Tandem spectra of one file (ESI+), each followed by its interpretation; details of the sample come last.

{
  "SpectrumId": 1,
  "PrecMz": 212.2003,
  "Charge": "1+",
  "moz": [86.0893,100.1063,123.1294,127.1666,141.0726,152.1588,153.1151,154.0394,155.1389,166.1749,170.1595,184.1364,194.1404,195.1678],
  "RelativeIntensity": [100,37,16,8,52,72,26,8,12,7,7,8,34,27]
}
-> Best ion formula, uncertain: C13H26NO+. Much of the strong signal is not assigned to this ion. Eluted at 4837 s.

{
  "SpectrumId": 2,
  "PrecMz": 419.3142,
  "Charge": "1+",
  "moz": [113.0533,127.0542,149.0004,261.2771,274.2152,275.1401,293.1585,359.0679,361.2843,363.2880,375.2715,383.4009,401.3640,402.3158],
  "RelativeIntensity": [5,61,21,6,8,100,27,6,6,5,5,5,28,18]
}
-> Best ion formula, uncertain: C26H43O4+. A better scan would help confirm this. Much of the strong signal is not assigned to this ion. Eluted at 4849 s.

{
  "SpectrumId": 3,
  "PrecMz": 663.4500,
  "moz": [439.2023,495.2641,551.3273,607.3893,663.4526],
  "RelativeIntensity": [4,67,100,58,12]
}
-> [M+H]+ of C42H63O4P; probably Tris(2,4-di-tert-butylphenyl)phosphate, CC(C)(C)c1ccc(OP(=O)(Oc2ccc(C(C)(C)C)cc2C(C)(C)C)Oc2ccc(C(C)(C)C)cc2C(C)(C)C)c(C(C)(C)C)c1 or a near isomer. Class: Organic phosphoric acids and derivatives. Confidence 0.75. Eluted at 4845 s.
Possible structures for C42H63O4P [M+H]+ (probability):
- 49% Tris(2,4-di-tert-butylphenyl)phosphate, CC(C)(C)c1ccc(OP(=O)(Oc2ccc(C(C)(C)C)cc2C(C)(C)C)Oc2ccc(C(C)(C)C)cc2C(C)(C)C)c(C(C)(C)C)c1
- 4% tris(3,5-ditert-butylphenyl) phosphate, CC(C)(C)c1cc(OP(=O)(Oc2cc(C(C)(C)C)cc(C(C)(C)C)c2)Oc2cc(C(C)(C)C)cc(C(C)(C)C)c2)cc(C(C)(C)C)c1
- 47% not listed
Peak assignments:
- m/z 495.2641 C30H40O4P+
- m/z 551.3273 C34H48O4P+
- m/z 607.3893 C38H56O4P+
- m/z 663.4526 precursor

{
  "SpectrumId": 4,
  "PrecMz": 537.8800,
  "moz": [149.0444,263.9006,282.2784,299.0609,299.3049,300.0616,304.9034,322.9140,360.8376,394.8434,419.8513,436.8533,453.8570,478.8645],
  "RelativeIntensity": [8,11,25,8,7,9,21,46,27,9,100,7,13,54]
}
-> Likely inorganic or metal-containing ion. Confidence 0.80. Eluted at 4840 s.

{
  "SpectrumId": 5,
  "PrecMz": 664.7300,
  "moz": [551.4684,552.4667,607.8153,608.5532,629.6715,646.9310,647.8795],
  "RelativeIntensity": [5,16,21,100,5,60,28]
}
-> Likely inorganic or metal-containing ion. A better scan would help confirm this. Confidence 0.78. Eluted at 4845 s.

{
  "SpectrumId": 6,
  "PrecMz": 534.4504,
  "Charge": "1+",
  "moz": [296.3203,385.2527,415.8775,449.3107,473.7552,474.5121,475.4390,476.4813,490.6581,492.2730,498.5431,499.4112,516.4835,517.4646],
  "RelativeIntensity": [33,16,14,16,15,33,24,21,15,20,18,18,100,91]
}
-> Best ion formula, uncertain: C33H60NO4+. A better scan would help confirm this. Eluted at 4853 s.

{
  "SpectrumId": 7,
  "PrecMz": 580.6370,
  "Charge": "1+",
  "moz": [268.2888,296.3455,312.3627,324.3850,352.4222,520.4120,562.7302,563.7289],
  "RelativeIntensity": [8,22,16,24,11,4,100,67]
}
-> Likely inorganic or metal-containing ion. Confidence 0.80. Eluted at 4856 s.

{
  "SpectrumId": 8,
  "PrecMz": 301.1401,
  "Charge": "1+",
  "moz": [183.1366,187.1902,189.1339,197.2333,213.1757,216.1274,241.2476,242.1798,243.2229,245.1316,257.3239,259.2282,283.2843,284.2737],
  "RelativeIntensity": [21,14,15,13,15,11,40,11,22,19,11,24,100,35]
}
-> Best ion formula, uncertain: C16H22NaO4+. Much of the strong signal is not assigned to this ion. Eluted at 4839 s.

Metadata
Source: Homo sapiens
Instrument: LTQ Orbitrap Velos
Treatment: mock infection (control)
Material: primary lung fibroblasts
Time: 0 h
Method: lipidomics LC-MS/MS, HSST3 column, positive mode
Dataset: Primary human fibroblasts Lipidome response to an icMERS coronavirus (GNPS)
